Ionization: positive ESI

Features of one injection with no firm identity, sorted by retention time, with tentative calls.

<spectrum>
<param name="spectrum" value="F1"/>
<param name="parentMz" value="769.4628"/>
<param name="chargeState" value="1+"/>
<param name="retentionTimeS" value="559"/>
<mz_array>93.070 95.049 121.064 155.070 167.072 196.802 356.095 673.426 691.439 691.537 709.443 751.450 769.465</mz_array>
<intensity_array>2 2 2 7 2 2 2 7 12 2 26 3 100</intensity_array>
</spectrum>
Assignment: Small ions: 155.070 C8H11O3+, 95.049 C6H7O+, 93.070 C7H9+. No confident formula. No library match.

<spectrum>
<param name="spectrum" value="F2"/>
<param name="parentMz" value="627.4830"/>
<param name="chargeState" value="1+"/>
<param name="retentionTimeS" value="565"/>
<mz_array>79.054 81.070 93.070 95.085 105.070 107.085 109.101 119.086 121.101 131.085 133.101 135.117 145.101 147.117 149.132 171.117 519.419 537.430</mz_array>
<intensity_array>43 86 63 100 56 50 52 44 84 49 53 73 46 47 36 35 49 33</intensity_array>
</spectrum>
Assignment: Small ions: 135.117 C10H15+, 121.101 C9H13+, 95.085 C7H11+, 93.070 C7H9+, 81.070 C6H9+. No confident formula. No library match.

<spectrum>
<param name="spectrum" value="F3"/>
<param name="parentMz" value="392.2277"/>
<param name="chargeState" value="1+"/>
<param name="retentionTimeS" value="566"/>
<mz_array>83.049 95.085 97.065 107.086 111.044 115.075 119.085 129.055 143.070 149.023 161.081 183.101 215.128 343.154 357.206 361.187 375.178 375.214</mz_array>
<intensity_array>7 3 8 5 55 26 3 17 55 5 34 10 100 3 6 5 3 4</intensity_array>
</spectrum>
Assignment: Small ions: 143.070 C7H11O3+, 129.055 C6H9O3+, 115.075 C6H11O2+, 111.044 C6H7O2+, 97.065 C6H9O+. No confident formula. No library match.

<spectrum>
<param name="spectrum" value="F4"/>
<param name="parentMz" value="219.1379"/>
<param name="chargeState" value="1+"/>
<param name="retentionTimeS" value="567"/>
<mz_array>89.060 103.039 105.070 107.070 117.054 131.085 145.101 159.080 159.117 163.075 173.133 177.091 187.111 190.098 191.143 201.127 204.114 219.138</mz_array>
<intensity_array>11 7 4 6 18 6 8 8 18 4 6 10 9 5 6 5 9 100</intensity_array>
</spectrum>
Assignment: Small ions: 173.133 C13H17+, 159.117 C12H15+, 131.085 C10H11+, 105.070 C8H9+, 89.060 C4H9O2+. Possible markers: 89.060 (polyethylene glycol unit). No confident formula. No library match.

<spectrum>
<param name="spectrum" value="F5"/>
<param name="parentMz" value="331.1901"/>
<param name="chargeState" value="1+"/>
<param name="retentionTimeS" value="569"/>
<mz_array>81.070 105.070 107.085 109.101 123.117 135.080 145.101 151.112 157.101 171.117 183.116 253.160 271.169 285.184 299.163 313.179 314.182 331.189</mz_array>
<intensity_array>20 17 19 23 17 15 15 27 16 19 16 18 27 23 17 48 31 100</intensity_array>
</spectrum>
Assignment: Small ions: 171.117 C13H15+, 151.112 C10H15O+, 109.101 C8H13+, 107.085 C8H11+, 81.070 C6H9+. No confident formula. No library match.

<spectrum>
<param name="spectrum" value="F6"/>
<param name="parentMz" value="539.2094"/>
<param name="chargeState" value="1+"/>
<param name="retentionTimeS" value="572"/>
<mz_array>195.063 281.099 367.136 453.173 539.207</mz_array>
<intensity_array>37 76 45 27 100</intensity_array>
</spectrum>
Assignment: No confident formula. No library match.

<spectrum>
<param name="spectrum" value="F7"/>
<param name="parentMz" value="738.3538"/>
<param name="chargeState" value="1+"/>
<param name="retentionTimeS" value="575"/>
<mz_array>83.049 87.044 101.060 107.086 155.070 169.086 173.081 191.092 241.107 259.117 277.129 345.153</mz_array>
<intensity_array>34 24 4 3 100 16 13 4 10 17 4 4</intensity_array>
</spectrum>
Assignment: Small ions: 155.070 C8H11O3+, 87.044 C4H7O2+, 83.049 C5H7O+. No confident formula. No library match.

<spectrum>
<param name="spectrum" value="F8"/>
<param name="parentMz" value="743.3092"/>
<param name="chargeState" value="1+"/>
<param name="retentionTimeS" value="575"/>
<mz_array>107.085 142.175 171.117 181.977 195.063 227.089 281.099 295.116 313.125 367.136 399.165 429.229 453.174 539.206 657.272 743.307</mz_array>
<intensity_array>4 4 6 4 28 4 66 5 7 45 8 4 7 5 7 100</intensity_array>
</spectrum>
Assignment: Small ions: 171.117 C13H15+, 107.085 C8H11+. No confident formula. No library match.

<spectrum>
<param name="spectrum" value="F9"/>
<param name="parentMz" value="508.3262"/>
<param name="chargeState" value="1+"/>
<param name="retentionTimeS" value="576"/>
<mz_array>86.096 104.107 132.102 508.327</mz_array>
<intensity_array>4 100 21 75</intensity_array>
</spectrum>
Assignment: Small ions: 132.102 C6H14NO2+, 104.107 C5H14NO+. Possible markers: 104.107 (choline). No confident formula. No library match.

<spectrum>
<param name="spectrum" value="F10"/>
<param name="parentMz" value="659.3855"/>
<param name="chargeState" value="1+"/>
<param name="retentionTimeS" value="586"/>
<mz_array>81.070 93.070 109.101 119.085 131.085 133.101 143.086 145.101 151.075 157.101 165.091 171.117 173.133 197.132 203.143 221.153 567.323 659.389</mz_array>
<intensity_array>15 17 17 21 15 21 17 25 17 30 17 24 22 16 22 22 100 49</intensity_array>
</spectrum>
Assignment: Small ions: 173.133 C13H17+, 171.117 C13H15+, 157.101 C12H13+, 133.101 C10H13+, 119.085 C9H11+. No confident formula. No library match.

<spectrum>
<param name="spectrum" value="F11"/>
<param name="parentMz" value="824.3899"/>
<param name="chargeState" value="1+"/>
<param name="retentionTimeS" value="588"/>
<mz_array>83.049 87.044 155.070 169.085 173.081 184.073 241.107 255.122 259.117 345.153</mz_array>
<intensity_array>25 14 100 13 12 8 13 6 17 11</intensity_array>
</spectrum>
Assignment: Small ions: 155.070 C8H11O3+, 87.044 C4H7O2+, 83.049 C5H7O+. No confident formula. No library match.

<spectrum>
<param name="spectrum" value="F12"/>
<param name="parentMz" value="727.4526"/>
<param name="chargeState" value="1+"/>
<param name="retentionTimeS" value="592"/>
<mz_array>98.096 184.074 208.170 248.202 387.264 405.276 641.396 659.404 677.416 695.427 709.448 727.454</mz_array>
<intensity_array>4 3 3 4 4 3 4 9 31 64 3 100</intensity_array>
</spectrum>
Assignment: Small ions: 98.096 C6H12N+. No confident formula. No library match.

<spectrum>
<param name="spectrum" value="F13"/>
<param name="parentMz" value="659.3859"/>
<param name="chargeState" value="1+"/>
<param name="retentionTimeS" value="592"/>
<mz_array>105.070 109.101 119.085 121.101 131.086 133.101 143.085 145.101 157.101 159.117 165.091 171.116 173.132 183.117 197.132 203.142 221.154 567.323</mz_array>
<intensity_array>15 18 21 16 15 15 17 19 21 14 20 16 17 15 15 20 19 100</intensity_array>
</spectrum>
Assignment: Small ions: 173.132 C13H17+, 157.101 C12H13+, 143.085 C11H11+, 119.085 C9H11+, 109.101 C8H13+. No confident formula. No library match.

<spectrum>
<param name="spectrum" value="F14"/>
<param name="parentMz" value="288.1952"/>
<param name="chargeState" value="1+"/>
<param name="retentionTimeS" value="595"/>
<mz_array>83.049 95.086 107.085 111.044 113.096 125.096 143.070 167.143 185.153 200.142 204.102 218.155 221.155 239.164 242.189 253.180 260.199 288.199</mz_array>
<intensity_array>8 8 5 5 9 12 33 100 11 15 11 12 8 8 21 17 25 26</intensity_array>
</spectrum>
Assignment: Small ions: 167.143 C11H19O+, 125.096 C8H13O+, 113.096 C7H13O+, 95.086 C7H11+, 83.049 C5H7O+. No confident formula. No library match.

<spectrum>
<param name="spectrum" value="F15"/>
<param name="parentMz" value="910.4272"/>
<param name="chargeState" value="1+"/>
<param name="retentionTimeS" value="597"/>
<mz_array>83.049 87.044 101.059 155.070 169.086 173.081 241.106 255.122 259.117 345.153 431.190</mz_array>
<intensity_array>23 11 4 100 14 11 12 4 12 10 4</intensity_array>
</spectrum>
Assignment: Small ions: 155.070 C8H11O3+, 87.044 C4H7O2+, 83.049 C5H7O+. No confident formula. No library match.
